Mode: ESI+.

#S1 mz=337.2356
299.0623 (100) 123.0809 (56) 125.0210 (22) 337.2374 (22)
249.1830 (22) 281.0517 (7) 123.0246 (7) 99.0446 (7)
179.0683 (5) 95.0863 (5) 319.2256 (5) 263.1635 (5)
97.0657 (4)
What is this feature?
Likely siloxane background ion. tR 994 s.

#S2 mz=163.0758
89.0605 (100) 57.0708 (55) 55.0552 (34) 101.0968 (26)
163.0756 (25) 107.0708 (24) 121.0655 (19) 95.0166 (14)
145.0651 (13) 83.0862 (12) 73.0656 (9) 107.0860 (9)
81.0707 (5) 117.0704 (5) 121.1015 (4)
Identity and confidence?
The ion is C10H11O2+. tR 992 s.

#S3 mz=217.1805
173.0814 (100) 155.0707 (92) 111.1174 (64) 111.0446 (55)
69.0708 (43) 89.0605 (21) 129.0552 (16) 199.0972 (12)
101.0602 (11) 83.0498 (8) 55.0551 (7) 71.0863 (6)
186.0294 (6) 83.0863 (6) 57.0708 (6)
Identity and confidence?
Ion C12H25O3+, likely [M+H]+ of C12H24O3; structure open. tR 994 s.

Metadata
Source given for the study: C57BL/6
Instrument: Q-Exactive
Study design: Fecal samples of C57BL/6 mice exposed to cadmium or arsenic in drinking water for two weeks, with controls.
Sample: method: nanoLC Q-Exactive positive DDA
Dataset: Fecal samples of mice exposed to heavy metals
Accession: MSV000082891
